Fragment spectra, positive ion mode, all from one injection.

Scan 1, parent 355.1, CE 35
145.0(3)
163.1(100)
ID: [M+H]+ of C16H18O9; probably Chlorogenic Acid, O=C(C=Cc1ccc(O)c(O)c1)OC1CC(O)(C(=O)O)CC(O)C1O or a near isomer. This scan alone may not settle the call. Confidence 0.81. tR 17.6 min.
Candidates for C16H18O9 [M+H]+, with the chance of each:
- Chlorogenic Acid, O=C(C=Cc1ccc(O)c(O)c1)OC1CC(O)(C(=O)O)CC(O)C1O (0.43)
- Cryptochlorogenic acid, O=C(C=Cc1ccc(O)c(O)c1)OC1C(O)CC(O)(C(=O)O)CC1O (0.10)
- 1-Caffeoylquinic acid, O=C(C=Cc1ccc(O)c(O)c1)OC1(C(=O)O)CC(O)C(O)C(O)C1 (0.08)
- O=C(C=Cc1ccc(O)c(O)c1)OC1CC(O)C(C(=O)O)C(O)C1O (0.03)
- O=C(C=Cc1ccc(O)c(O)c1)OC(=O)C1(O)CC(O)C(O)C(O)C1 (0.03)
- not listed (0.33)

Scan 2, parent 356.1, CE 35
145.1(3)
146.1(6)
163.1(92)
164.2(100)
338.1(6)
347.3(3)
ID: Best ion formula, uncertain: C16H19O9+. The selected precursor is its M+1 isotope peak. tR 17.7 min.

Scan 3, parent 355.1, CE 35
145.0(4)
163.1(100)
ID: [M+H]+ of C16H18O9; probably Chlorogenic Acid, O=C(C=Cc1ccc(O)c(O)c1)OC1CC(O)(C(=O)O)CC(O)C1O or a near isomer. This scan alone may not settle the call. Confidence 0.81. tR 17.7 min.
Candidates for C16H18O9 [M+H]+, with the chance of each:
- Chlorogenic Acid, O=C(C=Cc1ccc(O)c(O)c1)OC1CC(O)(C(=O)O)CC(O)C1O (0.43)
- Cryptochlorogenic acid, O=C(C=Cc1ccc(O)c(O)c1)OC1C(O)CC(O)(C(=O)O)CC1O (0.10)
- 1-Caffeoylquinic acid, O=C(C=Cc1ccc(O)c(O)c1)OC1(C(=O)O)CC(O)C(O)C(O)C1 (0.08)
- O=C(C=Cc1ccc(O)c(O)c1)OC1CC(O)C(C(=O)O)C(O)C1O (0.03)
- O=C(C=Cc1ccc(O)c(O)c1)OC(=O)C1(O)CC(O)C(O)C(O)C1 (0.03)
- not listed (0.33)

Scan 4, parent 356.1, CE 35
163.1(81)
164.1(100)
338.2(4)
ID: Best ion formula, uncertain: C16H19O9+. The selected precursor is its M+1 isotope peak. tR 17.7 min.

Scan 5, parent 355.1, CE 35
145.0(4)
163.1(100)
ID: [M+H]+ of C16H18O9; probably Chlorogenic Acid, O=C(C=Cc1ccc(O)c(O)c1)OC1CC(O)(C(=O)O)CC(O)C1O or a near isomer. This scan alone may not settle the call. Confidence 0.81. tR 17.7 min.
Candidates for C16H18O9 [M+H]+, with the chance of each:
- Chlorogenic Acid, O=C(C=Cc1ccc(O)c(O)c1)OC1CC(O)(C(=O)O)CC(O)C1O (0.43)
- Cryptochlorogenic acid, O=C(C=Cc1ccc(O)c(O)c1)OC1C(O)CC(O)(C(=O)O)CC1O (0.10)
- 1-Caffeoylquinic acid, O=C(C=Cc1ccc(O)c(O)c1)OC1(C(=O)O)CC(O)C(O)C(O)C1 (0.08)
- O=C(C=Cc1ccc(O)c(O)c1)OC1CC(O)C(C(=O)O)C(O)C1O (0.03)
- O=C(C=Cc1ccc(O)c(O)c1)OC(=O)C1(O)CC(O)C(O)C(O)C1 (0.03)
- not listed (0.33)

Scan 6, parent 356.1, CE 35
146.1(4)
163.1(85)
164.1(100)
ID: Composition C16H19O9+; not identified further. The selected precursor is its M+1 isotope peak. tR 17.7 min.

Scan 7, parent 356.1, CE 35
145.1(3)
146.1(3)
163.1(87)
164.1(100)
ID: Composition C16H19O9+; not identified further. The selected precursor is its M+1 isotope peak. tR 17.7 min.

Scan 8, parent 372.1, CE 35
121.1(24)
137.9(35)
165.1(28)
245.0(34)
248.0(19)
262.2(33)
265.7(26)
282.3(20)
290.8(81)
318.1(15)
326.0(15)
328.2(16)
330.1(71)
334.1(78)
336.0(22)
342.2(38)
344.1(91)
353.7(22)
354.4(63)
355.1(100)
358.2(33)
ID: Composition C16H22NO9+; not identified further. This ion alone may not settle the call. tR 17.8 min.

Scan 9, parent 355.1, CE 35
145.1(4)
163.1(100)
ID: [M+H]+ of C16H18O9; probably Chlorogenic Acid, O=C(C=Cc1ccc(O)c(O)c1)OC1CC(O)(C(=O)O)CC(O)C1O or a near isomer. This scan alone may not settle the call. Confidence 0.81. tR 17.8 min.
Candidates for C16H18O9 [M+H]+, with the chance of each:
- Chlorogenic Acid, O=C(C=Cc1ccc(O)c(O)c1)OC1CC(O)(C(=O)O)CC(O)C1O (0.43)
- Cryptochlorogenic acid, O=C(C=Cc1ccc(O)c(O)c1)OC1C(O)CC(O)(C(=O)O)CC1O (0.10)
- 1-Caffeoylquinic acid, O=C(C=Cc1ccc(O)c(O)c1)OC1(C(=O)O)CC(O)C(O)C(O)C1 (0.08)
- O=C(C=Cc1ccc(O)c(O)c1)OC1CC(O)C(C(=O)O)C(O)C1O (0.03)
- O=C(C=Cc1ccc(O)c(O)c1)OC(=O)C1(O)CC(O)C(O)C(O)C1 (0.03)
- not listed (0.33)

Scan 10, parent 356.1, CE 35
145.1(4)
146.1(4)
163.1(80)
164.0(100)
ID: Best ion formula, uncertain: C16H19O9+. The selected precursor is its M+1 isotope peak. tR 17.8 min.

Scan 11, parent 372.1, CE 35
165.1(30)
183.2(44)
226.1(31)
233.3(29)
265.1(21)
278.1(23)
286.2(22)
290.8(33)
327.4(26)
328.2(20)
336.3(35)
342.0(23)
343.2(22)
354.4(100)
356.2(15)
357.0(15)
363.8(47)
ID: Composition C16H22NO9+; not identified further. This ion alone may not settle the call. tR 17.8 min.

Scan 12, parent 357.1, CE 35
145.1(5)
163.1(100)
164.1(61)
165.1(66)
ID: Best ion formula, uncertain: C16H19O9+. The selected precursor is its M+2 isotope peak. The spectrum may be mixed. tR 17.8 min.

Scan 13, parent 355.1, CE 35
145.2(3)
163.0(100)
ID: [M+H]+ of C16H18O9; probably Chlorogenic Acid, O=C(C=Cc1ccc(O)c(O)c1)OC1CC(O)(C(=O)O)CC(O)C1O or a near isomer. This scan alone may not settle the call. Confidence 0.81. tR 17.8 min.
Candidates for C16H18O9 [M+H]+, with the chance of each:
- Chlorogenic Acid, O=C(C=Cc1ccc(O)c(O)c1)OC1CC(O)(C(=O)O)CC(O)C1O (0.43)
- Cryptochlorogenic acid, O=C(C=Cc1ccc(O)c(O)c1)OC1C(O)CC(O)(C(=O)O)CC1O (0.10)
- 1-Caffeoylquinic acid, O=C(C=Cc1ccc(O)c(O)c1)OC1(C(=O)O)CC(O)C(O)C(O)C1 (0.08)
- O=C(C=Cc1ccc(O)c(O)c1)OC1CC(O)C(C(=O)O)C(O)C1O (0.03)
- O=C(C=Cc1ccc(O)c(O)c1)OC(=O)C1(O)CC(O)C(O)C(O)C1 (0.03)
- not listed (0.33)

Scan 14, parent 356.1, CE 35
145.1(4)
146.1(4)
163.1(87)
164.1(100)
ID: [M+H]+ of C16H18O9; probably Chlorogenic Acid, O=C(C=Cc1ccc(O)c(O)c1)OC1CC(O)(C(=O)O)CC(O)C1O or a near isomer. The selected precursor is its M+1 isotope peak. Confidence 0.77. tR 17.8 min.

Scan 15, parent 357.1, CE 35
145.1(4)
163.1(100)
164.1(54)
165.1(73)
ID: Best ion formula, uncertain: C16H19O9+. The selected precursor is its M+2 isotope peak. The spectrum may be mixed. tR 17.8 min.

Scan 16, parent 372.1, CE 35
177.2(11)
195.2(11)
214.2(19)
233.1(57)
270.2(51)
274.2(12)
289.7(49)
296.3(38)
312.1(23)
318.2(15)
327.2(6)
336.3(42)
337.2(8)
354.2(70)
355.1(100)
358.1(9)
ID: Composition C16H22NO9+; not identified further. This ion alone may not settle the call. tR 17.8 min.

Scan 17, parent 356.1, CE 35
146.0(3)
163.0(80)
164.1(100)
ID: Composition C16H19O9+; not identified further. The selected precursor is its M+1 isotope peak. tR 17.8 min.

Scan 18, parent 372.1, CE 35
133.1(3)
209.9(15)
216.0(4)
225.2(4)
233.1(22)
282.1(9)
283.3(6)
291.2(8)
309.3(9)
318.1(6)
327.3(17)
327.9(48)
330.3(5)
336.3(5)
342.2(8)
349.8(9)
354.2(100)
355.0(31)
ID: Composition C16H22NO9+; not identified further. This ion alone may not settle the call. tR 17.8 min.

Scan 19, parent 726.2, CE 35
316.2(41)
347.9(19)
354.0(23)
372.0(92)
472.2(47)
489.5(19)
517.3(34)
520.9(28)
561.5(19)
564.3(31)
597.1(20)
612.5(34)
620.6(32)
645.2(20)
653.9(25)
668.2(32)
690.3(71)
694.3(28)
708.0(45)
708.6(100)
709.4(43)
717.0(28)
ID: Best ion formula, uncertain: C32H40NO18+. This ion alone may not settle the call. tR 17.8 min.

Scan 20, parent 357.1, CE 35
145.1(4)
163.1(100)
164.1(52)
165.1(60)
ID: Best ion formula, uncertain: C16H19O9+. The selected precursor is its M+2 isotope peak. tR 17.9 min.

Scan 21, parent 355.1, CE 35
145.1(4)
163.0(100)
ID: Composition C16H19O9+; not identified further. This scan alone may not settle the call. tR 17.9 min.

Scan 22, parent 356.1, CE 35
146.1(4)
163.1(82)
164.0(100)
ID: Composition C16H19O9+; not identified further. The selected precursor is its M+1 isotope peak. tR 17.9 min.

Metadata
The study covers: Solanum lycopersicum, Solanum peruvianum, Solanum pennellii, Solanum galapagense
Instrument: LTQ-FT (Thermo Fisher Scientific)
Sample metadata: cultivar: LA1777; tissue: fruit; organism: Solanum habrochaites
Project: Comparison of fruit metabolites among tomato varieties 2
